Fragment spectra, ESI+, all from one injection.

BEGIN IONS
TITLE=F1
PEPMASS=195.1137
105.0676 47
107.0477 361
108.0573 75
115.0090 69
135.0441 999 C8H7O2+
136.0468 171
143.9573 94
154.0682 48
155.0374 48
162.9568 55
END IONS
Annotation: Composition C10H15N2O2+; not identified further. This scan alone may not settle the call. Estimated probability 0.96. Observed at 5.1 min.
Chance of each structure for C10H14N2O2 [M+H]+: 9% 4-[(2-aminoethylamino)methyl]benzoic acid, NCCNCc1ccc(C(=O)O)cc1; 4% 2-aminoethyl 4-(aminomethyl)benzoate, NCCOC(=O)c1ccc(CN)cc1; 87% something else

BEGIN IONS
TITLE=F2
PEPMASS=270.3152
102.1294 26
114.1285 8
140.9225 10
147.0821 9
184.2061 29 C12H26N+
186.2216 252 C12H28N+
187.2311 9
214.9828 9
224.9144 8
270.3152 999 precursor
END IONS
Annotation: Composition C18H40N+; not identified further. Likely class: Organonitrogen compounds. This scan alone may not settle the call. Estimated probability 0.98. Observed at 5.2 min.

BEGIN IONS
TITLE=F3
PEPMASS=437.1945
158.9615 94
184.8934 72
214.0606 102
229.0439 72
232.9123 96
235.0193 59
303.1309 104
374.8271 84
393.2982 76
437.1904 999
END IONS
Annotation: Ion formula probably C24H30NaO6+. This scan alone may not settle the call. Observed at 5.3 min.

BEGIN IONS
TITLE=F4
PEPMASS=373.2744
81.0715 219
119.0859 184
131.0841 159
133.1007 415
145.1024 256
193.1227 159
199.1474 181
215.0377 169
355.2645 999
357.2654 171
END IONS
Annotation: Composition C24H37O3+; not identified further. Some main peaks are unassigned, so the spectrum may be mixed. Observed at 5.4 min.

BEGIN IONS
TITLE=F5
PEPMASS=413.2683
119.0861 999 C9H11+
135.0806 235 C9H11O+
173.1264 107
184.9497 85
194.9355 100
211.0344 110
263.0129 130
307.1155 105
373.2687 97
413.2631 340 precursor
END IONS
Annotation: [M+Na]+ of C24H38O4; a weak lead is 7alpha-hydroxy-3-oxo-5beta-cholan-24-oate, CC(CCC(=O)O)C1CCC2C3C(O)CC4CC(=O)CCC4(C)C3CCC12C or something close to it. This scan alone may not settle the call. Estimated probability 0.52. Observed at 5.5 min.
Chance of each structure for C24H38O4 [M+Na]+: 19% 7alpha-hydroxy-3-oxo-5beta-cholan-24-oate, CC(CCC(=O)O)C1CCC2C3C(O)CC4CC(=O)CCC4(C)C3CCC12C; 12% CC(CCC(=O)O)C1CCC2C3CC(=O)C4CC(O)CCC4(C)C3CCC12C; 10% Apocholic acid, CC(CCC(=O)O)C1CCC2=C3CCC4CC(O)CCC4(C)C3CC(O)C21C; 5% 3beta-Hydroxy-11-oxo-5beta-cholan-24-oic Acid, CC(CCC(=O)O)C1CCC2C3CCC4CC(O)CCC4(C)C3C(=O)CC12C; 54% something else

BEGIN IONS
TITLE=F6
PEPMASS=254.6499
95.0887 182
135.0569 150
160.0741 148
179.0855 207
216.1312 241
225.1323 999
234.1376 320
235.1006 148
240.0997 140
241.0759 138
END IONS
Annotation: No confident formula. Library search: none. Observed at 5.7 min.

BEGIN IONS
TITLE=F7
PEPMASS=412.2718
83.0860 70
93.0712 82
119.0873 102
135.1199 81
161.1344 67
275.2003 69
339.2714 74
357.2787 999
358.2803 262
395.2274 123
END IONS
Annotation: Low-mass fragments fit 83.0860 C6H11+. No confident formula. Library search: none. Observed at 5.8 min.

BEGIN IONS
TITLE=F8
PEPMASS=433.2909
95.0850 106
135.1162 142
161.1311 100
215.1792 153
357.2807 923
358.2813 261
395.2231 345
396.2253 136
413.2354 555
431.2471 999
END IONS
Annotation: Ion formula probably C24H42NaO5+. This ion alone may not settle the call. Some main peaks are unassigned, so the spectrum may be mixed. Observed at 5.8 min.

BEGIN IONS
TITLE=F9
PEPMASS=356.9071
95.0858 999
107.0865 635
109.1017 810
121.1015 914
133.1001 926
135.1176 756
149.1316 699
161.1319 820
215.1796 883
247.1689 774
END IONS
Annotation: Low-mass fragments fit 149.1316 C11H17+, 135.1176 C10H15+, 121.1015 C9H13+, 109.1017 C8H13+, 107.0865 C8H11+, 95.0858 C7H11+. No confident formula. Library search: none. Observed at 5.9 min.

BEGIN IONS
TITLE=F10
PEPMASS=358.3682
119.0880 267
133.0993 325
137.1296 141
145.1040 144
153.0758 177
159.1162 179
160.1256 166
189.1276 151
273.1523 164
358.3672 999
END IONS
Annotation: Ion formula probably C22H48NO2+. Some main peaks are unassigned, so the spectrum may be mixed. Observed at 6.2 min.

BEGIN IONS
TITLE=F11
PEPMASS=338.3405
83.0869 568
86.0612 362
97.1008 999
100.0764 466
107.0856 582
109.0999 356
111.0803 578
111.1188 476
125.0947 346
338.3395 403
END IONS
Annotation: Composition C22H44NO+; not identified further. This scan alone may not settle the call. Observed at 6.3 min.

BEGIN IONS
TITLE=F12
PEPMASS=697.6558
200.9528 119
226.9517 117
237.1047 60
357.2030 94
360.3244 999
361.3318 158
362.3394 85 C22H45NNaO+
365.1361 132
420.9009 53
495.2287 74
END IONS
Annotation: Composition C44H86N2NaO2+; not identified further. This scan alone may not settle the call. Estimated probability 0.90. Observed at 6.4 min.

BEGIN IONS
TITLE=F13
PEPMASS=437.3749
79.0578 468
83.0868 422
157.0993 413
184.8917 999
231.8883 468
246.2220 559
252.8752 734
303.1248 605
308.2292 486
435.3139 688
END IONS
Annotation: No confident formula. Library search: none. Observed at 6.4 min.

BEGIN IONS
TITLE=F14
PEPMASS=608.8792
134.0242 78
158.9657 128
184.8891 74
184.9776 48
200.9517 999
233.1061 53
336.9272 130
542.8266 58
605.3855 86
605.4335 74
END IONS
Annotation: Likely inorganic or metal-containing ion. This scan alone may not settle the call. Estimated probability 0.78. Observed at 6.5 min.

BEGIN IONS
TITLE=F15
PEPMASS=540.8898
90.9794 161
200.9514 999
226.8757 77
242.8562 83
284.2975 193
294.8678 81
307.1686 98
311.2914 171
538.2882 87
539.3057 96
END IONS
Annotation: Likely inorganic or metal-containing ion. This scan alone may not settle the call. Estimated probability 0.76. Observed at 6.5 min.

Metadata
MS platform: maXis
Time: 72 h anaerobic incubation
Strain: Propionibacterium acnes HL056PA1
Medium: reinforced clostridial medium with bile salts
Run type: medium control
Method: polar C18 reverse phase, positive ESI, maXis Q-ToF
Extract: methanol
Study: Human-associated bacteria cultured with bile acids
